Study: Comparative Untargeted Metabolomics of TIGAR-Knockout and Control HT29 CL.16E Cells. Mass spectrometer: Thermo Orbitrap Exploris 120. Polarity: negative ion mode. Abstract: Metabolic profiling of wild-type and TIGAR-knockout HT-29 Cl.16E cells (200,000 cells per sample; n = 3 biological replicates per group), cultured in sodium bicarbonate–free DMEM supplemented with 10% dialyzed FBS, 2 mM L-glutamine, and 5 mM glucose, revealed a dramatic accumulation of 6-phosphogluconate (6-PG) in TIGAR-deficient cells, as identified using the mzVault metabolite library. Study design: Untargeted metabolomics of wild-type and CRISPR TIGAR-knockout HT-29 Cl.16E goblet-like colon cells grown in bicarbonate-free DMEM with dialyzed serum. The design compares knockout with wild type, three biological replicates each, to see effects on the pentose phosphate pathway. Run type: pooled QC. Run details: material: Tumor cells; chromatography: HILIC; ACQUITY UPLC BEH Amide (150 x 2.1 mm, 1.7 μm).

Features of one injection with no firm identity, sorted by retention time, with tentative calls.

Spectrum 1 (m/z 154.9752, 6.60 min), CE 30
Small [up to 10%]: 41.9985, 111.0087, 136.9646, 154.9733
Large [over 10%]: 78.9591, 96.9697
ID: Likely 2-Phosphoglycolic Acid, O=C(O)COP(=O)(O)O (C2H5O6P, [M-H]-). Class: Organic phosphoric acids and derivatives. The spectrum may be mixed.
Ranked candidates for C2H5O6P [M-H]-: 2-Phosphoglycolic Acid, O=C(O)COP(=O)(O)O 0.82; none of these 0.18

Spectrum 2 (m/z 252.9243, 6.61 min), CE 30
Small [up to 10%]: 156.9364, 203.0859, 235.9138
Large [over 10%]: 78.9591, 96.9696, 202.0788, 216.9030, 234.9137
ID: Reads as inorganic or metal-containing ion.

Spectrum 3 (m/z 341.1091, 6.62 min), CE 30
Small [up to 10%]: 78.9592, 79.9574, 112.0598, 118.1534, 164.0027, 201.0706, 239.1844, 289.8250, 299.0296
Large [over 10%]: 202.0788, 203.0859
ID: Ranked ion formulas (unconfirmed): C15H22N2O3PS- 0.49. The spectrum may be mixed.

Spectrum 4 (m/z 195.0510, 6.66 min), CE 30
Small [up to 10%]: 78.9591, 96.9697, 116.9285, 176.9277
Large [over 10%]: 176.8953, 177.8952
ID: Tentative composition C6H11O7-. This spectrum alone may not be enough to confirm it. The spectrum may be mixed.

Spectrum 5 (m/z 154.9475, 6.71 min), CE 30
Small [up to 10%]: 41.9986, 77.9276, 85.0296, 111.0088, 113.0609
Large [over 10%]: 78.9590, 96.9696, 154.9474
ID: Reads as inorganic or metal-containing ion.

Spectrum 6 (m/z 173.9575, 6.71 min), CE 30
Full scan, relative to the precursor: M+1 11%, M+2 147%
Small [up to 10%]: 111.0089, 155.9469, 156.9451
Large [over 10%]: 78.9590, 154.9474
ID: Reads as inorganic or metal-containing ion.

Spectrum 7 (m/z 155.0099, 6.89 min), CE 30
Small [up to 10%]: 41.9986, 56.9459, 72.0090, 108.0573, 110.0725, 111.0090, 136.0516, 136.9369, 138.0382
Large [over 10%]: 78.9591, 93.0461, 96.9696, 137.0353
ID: No confident match or formula. The spectrum may be mixed.

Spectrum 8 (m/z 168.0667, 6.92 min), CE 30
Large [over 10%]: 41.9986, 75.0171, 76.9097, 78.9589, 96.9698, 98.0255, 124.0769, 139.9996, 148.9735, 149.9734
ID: Reads as inorganic or metal-containing ion. The spectrum may be mixed.

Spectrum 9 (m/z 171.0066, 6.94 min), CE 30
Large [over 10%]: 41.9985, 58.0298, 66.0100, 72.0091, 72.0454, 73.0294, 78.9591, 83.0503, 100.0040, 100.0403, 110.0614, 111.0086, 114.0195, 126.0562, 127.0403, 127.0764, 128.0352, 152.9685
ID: Neutral losses: H3PO4 to 73.0294. C3H8O6P-; most likely C3H9O6P as [M-H]-. No structure assigned. Some main peaks are unassigned, so the spectrum may be mixed. The spectrum may be mixed.

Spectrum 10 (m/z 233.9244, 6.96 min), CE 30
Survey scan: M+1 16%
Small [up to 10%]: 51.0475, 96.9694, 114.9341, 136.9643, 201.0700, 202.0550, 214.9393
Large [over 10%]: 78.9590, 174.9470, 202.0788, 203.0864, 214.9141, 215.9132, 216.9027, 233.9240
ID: Reads as inorganic or metal-containing ion.

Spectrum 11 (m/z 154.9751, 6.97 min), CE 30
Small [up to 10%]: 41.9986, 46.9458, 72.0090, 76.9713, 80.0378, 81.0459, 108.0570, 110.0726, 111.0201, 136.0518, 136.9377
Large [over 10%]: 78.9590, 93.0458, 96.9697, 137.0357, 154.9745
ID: No confident match or formula. The spectrum may be mixed.

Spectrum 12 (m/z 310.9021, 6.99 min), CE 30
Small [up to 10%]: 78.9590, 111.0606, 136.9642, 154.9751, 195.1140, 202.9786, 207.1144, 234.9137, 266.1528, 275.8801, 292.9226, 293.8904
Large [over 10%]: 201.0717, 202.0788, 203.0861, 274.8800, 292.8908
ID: Neutral losses: 2 H2O to 274.8800. The spectrum may be mixed.

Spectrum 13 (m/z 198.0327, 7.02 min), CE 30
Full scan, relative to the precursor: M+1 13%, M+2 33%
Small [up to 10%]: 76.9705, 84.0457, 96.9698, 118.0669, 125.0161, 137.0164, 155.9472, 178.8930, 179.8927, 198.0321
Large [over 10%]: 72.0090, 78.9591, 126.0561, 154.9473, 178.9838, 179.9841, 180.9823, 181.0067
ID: Neutral losses: NH3 to 181.0067. Composition C9H9ClNO2-; not identified further. Some main peaks are unassigned, so the spectrum may be mixed.

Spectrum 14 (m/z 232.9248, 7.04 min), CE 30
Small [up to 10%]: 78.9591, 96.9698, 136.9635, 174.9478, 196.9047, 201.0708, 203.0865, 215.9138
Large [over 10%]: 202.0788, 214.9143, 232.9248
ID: Reads as inorganic or metal-containing ion.

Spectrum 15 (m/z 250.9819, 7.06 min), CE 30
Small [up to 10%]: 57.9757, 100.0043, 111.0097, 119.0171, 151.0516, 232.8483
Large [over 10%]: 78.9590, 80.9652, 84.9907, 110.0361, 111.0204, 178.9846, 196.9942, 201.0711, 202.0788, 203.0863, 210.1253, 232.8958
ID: Low-mass fragments fit 100.0043 C3H2NO3-.
